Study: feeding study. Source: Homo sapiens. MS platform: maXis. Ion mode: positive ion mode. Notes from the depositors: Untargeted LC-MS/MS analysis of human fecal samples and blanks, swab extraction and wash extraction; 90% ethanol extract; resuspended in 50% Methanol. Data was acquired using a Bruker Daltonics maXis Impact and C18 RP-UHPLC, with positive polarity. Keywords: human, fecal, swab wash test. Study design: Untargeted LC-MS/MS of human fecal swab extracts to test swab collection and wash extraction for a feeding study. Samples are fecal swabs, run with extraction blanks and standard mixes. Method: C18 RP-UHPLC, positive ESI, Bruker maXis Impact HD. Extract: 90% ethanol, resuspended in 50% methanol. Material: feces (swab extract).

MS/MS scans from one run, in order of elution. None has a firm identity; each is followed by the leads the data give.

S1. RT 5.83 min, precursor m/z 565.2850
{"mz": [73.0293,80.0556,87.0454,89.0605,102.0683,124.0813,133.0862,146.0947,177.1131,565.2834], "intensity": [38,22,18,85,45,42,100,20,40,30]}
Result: By mass alone: 89.0605 C4H9O2+, 87.0454 C4H7O2+, 73.0293 C3H5O2+. Commonly read as 89.0605 (polyethylene glycol unit), though other structures fit.

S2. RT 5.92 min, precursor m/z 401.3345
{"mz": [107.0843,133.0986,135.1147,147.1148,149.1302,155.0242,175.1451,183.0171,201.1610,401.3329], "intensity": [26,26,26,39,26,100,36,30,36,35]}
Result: Unassigned.

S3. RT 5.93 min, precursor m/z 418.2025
{"mz": [130.0622,135.1140,147.1133,161.1284,175.1448,229.1292,289.1476,290.1508,301.1483,401.3340], "intensity": [100,14,13,15,15,24,75,13,38,18], "ion": ["","","","","","","C14H25O4S+","","C15H25O4S+",""]}
Result: Tentative composition C23H32NO4S+. The call may need more than this one scan.

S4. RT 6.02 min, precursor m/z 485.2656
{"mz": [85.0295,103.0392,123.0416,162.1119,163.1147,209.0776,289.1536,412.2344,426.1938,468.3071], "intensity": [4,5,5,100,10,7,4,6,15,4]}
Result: Mass differences fit C3H9N to 426.1938. Formula candidates: C27H37N2O6+ (90% of fragment height).

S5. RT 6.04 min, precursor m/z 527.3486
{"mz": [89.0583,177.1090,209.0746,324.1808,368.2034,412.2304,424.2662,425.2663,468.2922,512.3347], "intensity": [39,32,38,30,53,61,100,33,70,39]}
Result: By mass alone: 89.0583 C4H9O2+. Commonly read as 89.0583 (polyethylene glycol unit), though other structures fit.

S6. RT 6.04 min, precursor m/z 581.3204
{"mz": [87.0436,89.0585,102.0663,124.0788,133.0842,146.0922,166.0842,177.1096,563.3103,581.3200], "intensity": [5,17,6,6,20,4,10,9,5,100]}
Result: Mass differences fit H2O to 563.3103. By mass alone: 89.0585 C4H9O2+, 87.0436 C4H7O2+. Commonly read as 89.0585 (polyethylene glycol unit), though other structures fit.

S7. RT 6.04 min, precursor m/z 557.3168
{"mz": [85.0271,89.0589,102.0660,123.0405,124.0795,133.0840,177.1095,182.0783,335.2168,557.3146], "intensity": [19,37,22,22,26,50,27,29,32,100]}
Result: By mass alone: 89.0589 C4H9O2+. Commonly read as 89.0589 (polyethylene glycol unit), though other structures fit.

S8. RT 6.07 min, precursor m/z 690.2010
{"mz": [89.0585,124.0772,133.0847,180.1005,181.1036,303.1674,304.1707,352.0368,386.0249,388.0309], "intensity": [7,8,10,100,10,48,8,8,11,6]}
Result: By mass alone: 124.0772 C7H10NO+, 89.0585 C4H9O2+.

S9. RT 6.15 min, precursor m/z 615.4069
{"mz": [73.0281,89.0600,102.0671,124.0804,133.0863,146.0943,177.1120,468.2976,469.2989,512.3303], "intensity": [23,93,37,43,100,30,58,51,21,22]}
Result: By mass alone: 89.0600 C4H9O2+, 73.0281 C3H5O2+. Commonly read as 89.0600 (polyethylene glycol unit), though other structures fit.

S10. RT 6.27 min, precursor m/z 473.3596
{"mz": [123.0789,135.0799,165.0906,166.0944,175.1466,189.1637,191.1779,209.0781,471.3100,473.3595], "intensity": [14,11,89,10,10,10,11,10,16,100], "ion": ["C8H11O+","C9H11O+","C10H13O2+","","C13H19+","C14H21+","C14H23+","","","C30H49O4+ precursor"]}
Result: Tentative composition C30H49O4+.

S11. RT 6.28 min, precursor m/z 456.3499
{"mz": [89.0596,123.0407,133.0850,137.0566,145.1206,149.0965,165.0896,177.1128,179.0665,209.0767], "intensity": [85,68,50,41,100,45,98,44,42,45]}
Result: By mass alone: 89.0596 C4H9O2+. Commonly read as 89.0596 (polyethylene glycol unit), though other structures fit.

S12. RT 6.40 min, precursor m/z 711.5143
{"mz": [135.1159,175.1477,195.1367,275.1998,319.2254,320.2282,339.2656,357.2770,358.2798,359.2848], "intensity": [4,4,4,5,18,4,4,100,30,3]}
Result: Formula candidates: C37H76O10P+ (100% of fragment height).

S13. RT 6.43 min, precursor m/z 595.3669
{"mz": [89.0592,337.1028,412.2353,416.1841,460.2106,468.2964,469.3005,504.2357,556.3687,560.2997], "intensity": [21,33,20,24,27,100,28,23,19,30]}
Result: By mass alone: 89.0592 C4H9O2+. Commonly read as 89.0592 (polyethylene glycol unit), though other structures fit.

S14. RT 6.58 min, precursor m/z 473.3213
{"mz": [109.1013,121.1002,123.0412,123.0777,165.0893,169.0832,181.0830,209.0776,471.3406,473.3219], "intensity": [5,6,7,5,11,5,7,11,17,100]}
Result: No confident match or formula.

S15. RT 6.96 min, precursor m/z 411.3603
{"mz": [121.1012,123.0808,149.0947,150.0991,175.1102,189.1259,190.1293,203.1447,209.0780,223.0932], "intensity": [14,13,91,12,50,100,15,16,19,12], "ion": ["C9H13+","C8H11O+","C10H13O+","","C12H15O+","C13H17O+","","C14H19O+","",""]}
Result: Likely formula C29H46O ([M+H]+, ion C29H47O+).
Chance of each structure: CC(C)=CCCC(C)CCCC(C)=CCCC1(C)CCc2cc(C)c(C)c(C)c2O1 as [M+H]+ 0.09; CC(C)=CCCC(C)CCCC(C)CCCC1(C)CCc2c(C)c(O)c(C)c(C)c2O1 as [M+H-H2O]+ 0.06; CC(C)=CCCC(C)CCCC(C)=CCCC1(C)CCc2c(C)cc(C)c(C)c2O1 as [M+H]+ (in silico) 0.03; other 0.82

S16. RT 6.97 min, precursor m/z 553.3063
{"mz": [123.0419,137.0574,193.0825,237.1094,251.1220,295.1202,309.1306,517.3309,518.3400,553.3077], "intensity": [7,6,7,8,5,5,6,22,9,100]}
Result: Mass differences fit HCl to 517.3309.

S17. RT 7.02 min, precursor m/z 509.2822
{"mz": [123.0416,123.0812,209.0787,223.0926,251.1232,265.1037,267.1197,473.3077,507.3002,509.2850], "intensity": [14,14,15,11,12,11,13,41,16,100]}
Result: Mass differences fit HCl to 473.3077.

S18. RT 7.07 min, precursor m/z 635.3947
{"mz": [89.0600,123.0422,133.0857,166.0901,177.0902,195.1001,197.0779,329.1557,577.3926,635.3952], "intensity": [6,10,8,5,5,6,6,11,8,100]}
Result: By mass alone: 89.0600 C4H9O2+. Commonly read as 89.0600 (polyethylene glycol unit), though other structures fit.

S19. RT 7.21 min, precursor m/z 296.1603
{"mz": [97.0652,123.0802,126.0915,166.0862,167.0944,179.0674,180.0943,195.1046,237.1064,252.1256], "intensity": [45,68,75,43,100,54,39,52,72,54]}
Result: Unassigned.

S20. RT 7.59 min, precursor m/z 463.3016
{"mz": [137.0968,149.0956,151.0747,165.0905,166.0947,199.0944,203.1053,205.1220,337.1602,463.3022], "intensity": [1,2,1,19,6,1,1,1,3,100], "ion": ["C9H13O+","C10H13O+","C9H11O2+","C10H13O2+","","","C13H15O2+","C13H17O2+","","C27H43O6+ precursor"]}
Result: Tentative composition C27H43O6+. The call may need more than this one scan.

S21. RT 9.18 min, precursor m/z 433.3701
{"mz": [97.0660,105.0712,123.0812,151.0760,152.0788,191.1096,193.0801,197.0793,209.0808,431.3497], "intensity": [8,7,13,100,17,10,7,8,8,18], "ion": ["C6H9O+","C8H9+","C8H11O+","C9H11O2+","","","","","",""]}
Result: Likely formula C28H48O3 ([M+H]+, ion C28H49O3+). A better scan would help confirm this.
Chance of each structure for C28H48O3 [M+H]+: 13'-Hydroxy-gamma-tocopherol, Cc1c(O)cc2c(c1C)OC(C)(CCCC(C)CCCC(C)CCCC(C)CO)CC2 0.23; Cc1cc(O)c(C)c2c1OC(C)(CCCC(C)CCCC(C)CCCC(C)CO)CC2 (in silico) 0.03; other 0.74

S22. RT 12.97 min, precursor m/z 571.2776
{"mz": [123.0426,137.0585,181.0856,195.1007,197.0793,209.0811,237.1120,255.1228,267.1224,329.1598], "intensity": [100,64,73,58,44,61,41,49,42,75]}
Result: Formula candidates: C28H43O12+ (95% of fragment height).

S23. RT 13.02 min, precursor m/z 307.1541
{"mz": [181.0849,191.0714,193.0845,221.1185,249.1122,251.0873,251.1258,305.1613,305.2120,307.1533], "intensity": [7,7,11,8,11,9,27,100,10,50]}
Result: Tentative composition C15H24NaO5+. The call may need more than this one scan.
